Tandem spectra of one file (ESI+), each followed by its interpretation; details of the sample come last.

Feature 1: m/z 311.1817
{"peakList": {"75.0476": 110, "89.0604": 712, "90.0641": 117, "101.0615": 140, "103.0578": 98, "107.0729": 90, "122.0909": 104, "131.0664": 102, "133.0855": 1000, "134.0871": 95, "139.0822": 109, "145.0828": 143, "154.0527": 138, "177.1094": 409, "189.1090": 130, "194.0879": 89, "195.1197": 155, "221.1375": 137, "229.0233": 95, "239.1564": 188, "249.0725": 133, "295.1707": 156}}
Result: Low-mass fragments fit 101.0615 C5H9O2+, 89.0604 C4H9O2+. Observed at 2.8 min.

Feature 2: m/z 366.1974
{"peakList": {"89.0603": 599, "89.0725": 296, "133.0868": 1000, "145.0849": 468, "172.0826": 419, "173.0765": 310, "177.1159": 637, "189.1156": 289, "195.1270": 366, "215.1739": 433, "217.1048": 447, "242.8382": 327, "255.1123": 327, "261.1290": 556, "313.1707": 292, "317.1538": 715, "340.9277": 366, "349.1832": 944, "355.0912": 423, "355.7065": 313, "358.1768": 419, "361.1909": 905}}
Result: Low-mass fragments fit 89.0725 C3H9N2O+, 89.0603 C4H9O2+. Observed at 3.0 min.

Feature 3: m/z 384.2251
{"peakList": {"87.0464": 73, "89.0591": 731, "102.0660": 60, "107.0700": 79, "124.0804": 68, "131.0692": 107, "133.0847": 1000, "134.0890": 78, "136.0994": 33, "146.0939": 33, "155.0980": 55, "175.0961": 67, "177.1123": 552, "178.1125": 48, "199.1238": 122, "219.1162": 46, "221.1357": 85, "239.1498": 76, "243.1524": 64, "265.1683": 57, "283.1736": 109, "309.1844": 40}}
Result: Low-mass fragments fit 107.0700 C4H11O3+, 89.0591 C4H9O2+. Observed at 3.2 min.

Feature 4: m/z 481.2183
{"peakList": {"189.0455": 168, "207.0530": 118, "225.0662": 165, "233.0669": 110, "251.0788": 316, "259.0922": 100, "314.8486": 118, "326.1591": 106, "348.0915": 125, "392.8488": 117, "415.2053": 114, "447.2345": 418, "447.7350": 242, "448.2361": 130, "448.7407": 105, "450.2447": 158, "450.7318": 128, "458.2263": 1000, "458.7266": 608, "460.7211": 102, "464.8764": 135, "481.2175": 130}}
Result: Precursor loses H2S to 447.2345. Observed at 3.3 min.

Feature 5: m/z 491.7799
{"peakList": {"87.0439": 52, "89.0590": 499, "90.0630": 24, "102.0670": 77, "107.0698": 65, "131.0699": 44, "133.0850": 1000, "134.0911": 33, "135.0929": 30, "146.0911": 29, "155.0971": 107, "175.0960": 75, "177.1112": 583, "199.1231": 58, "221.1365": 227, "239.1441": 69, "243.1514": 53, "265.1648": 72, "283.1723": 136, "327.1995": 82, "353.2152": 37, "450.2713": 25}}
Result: Low-mass fragments fit 107.0698 C4H11O3+, 89.0590 C4H9O2+, 87.0439 C4H7O2+. Observed at 3.4 min.

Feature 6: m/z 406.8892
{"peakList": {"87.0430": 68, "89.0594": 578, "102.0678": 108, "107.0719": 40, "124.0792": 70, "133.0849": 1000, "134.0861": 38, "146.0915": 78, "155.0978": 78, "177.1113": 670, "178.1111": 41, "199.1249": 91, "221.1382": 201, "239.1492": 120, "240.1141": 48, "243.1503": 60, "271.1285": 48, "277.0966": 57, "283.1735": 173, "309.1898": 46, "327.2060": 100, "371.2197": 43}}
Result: Low-mass fragments fit 89.0594 C4H9O2+, 87.0430 C4H7O2+. Observed at 3.6 min.

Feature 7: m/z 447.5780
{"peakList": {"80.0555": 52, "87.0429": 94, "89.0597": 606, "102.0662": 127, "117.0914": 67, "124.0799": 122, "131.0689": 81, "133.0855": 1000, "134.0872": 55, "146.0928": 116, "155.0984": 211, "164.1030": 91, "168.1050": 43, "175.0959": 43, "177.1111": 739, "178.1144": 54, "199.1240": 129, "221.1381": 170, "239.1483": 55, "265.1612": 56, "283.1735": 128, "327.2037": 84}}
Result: Low-mass fragments fit 89.0597 C4H9O2+, 87.0429 C4H7O2+. Observed at 3.7 min.

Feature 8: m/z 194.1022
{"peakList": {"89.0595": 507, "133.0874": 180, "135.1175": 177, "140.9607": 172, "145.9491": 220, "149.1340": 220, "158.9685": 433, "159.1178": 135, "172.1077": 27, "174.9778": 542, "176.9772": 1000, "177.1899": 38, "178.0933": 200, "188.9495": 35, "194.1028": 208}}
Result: Low-mass fragments fit 135.1175 C10H15+, 89.0595 C4H9O2+. Observed at 4.2 min.

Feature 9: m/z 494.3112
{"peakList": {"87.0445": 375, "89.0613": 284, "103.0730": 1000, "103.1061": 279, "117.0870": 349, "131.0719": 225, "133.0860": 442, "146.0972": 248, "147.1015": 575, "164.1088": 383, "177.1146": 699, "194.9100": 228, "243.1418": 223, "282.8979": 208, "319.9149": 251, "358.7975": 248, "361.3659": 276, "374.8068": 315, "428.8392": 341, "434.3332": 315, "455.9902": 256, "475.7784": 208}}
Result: Low-mass fragments fit 89.0613 C4H9O2+, 87.0445 C4H7O2+. Observed at 4.3 min.

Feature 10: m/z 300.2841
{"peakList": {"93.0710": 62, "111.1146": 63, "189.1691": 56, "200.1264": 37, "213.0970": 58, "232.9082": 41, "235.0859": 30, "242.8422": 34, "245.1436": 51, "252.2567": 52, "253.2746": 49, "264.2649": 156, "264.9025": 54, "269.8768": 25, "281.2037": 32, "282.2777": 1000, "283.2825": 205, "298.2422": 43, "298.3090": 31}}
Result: Precursor loses 2 H2O to 264.2649. Low-mass fragments fit 93.0710 C7H9+. Observed at 5.5 min.

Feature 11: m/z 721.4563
{"peakList": {"95.0830": 267, "103.0754": [1000, "C5H11O2+"], "117.0919": [895, "C6H13O2+"], "131.1068": [261, "C7H15O2+"], "147.1011": [475, "C7H15O3+"], "161.1176": [493, "C8H17O3+"], "177.1133": 633, "237.1661": 323, "295.0268": 258, "331.8245": 352, "355.2282": 267, "359.1955": 390, "451.4246": 302, "501.3310": [364, "C24H50N2NaO5S+"], "517.7841": 337, "533.7909": 340, "545.8036": 299, "629.6579": 287, "673.4445": [281, "C33H66N2NaO8S+"], "700.8564": 343, "719.4609": 299, "719.9222": 328}}
Result: Best ion formula, uncertain: C34H70N2NaO8S2+. This ion alone may not settle the call. Observed at 5.6 min.

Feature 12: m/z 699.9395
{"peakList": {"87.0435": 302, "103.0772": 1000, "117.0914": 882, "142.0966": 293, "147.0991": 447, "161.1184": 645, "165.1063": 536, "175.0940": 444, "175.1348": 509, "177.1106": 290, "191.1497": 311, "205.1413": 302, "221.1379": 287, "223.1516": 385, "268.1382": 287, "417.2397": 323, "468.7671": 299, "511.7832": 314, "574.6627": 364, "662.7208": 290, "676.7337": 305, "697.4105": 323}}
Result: Low-mass fragments fit 103.0772 C5H11O2+, 87.0435 C4H7O2+. Observed at 5.6 min.

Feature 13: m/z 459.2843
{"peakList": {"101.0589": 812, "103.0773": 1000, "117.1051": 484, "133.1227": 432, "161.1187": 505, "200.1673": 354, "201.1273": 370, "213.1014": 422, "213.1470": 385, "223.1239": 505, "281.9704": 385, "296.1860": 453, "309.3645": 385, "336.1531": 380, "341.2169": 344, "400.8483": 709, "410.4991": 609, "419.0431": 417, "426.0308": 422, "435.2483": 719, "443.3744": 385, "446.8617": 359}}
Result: Low-mass fragments fit 133.1227 C7H17O2+, 103.0773 C5H11O2+. Observed at 5.7 min.

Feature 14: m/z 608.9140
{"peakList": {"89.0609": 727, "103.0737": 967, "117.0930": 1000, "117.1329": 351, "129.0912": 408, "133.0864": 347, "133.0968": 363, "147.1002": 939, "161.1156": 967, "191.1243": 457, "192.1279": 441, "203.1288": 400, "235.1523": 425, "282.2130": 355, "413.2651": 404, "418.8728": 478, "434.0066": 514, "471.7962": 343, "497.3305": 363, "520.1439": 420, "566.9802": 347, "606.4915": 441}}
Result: Low-mass fragments fit 117.0930 C6H13O2+, 89.0609 C4H9O2+. Observed at 5.7 min.

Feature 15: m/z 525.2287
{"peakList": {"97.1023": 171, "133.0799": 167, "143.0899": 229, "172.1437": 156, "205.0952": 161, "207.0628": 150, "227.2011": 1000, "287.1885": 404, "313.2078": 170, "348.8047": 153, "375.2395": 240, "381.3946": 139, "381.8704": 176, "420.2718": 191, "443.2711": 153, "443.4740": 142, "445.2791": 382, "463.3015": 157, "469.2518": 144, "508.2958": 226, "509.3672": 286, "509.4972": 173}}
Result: Low-mass fragments fit 97.1023 C7H13+. Observed at 6.3 min.

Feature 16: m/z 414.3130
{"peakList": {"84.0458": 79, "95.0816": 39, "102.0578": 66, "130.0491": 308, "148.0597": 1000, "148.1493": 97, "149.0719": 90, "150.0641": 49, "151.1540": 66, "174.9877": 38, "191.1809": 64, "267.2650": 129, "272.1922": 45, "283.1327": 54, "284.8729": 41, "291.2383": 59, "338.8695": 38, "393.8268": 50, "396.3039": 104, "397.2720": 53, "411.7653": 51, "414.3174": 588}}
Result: Precursor loses H2O to 396.3039. Low-mass fragments fit 84.0458 C4H6NO+. Observed at 7.1 min.

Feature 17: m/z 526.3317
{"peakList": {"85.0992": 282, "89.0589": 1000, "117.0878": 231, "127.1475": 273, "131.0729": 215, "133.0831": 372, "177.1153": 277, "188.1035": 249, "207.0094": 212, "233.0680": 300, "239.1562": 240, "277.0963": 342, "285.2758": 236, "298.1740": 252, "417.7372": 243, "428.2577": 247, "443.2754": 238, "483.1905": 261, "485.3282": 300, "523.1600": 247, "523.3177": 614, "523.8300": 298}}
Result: Low-mass fragments fit 127.1475 C9H19+, 89.0589 C4H9O2+. Observed at 7.1 min.

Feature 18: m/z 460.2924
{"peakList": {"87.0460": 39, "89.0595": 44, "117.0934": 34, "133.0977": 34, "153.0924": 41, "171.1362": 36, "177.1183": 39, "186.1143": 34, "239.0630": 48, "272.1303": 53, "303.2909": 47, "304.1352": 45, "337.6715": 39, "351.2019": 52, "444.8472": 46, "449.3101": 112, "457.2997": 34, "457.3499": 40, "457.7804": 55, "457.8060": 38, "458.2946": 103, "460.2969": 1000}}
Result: Low-mass fragments fit 89.0595 C4H9O2+, 87.0460 C4H7O2+. Observed at 7.1 min.

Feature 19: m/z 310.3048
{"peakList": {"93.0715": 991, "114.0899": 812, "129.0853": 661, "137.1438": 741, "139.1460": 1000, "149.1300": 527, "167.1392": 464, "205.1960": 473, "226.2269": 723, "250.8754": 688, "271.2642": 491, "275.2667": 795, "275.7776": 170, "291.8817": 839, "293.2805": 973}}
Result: Precursor loses NH3 to 293.2805, H2O + NH3 to 275.2667. Low-mass fragments fit 93.0715 C7H9+. Observed at 7.8 min.

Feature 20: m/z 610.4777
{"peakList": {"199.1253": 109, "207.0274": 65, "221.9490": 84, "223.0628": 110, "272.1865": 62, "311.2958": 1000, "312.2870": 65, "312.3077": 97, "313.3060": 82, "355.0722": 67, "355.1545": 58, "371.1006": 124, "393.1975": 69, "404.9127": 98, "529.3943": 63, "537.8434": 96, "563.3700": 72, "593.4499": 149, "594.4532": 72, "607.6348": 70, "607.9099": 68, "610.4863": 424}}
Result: Precursor loses NH3 to 593.4499. Ranked ion formulas (unconfirmed): C34H64N3O6+, score 0.16. Observed at 8.2 min.

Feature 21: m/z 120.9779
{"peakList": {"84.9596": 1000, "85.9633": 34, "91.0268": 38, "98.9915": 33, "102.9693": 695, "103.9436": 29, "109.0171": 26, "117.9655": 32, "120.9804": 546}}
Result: Likely inorganic or metal-containing ion. Observed at 10.0 min.

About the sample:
Source: Homo sapiens
MS platform: maXis
Material: facial skin swab
Clinical group: healthy
Extract: ethanol-water 1:1
Method: C18 reverse phase, ESI positive, maXis
Title: Shiseido skin samples
Tags: skin, beauty products
Repository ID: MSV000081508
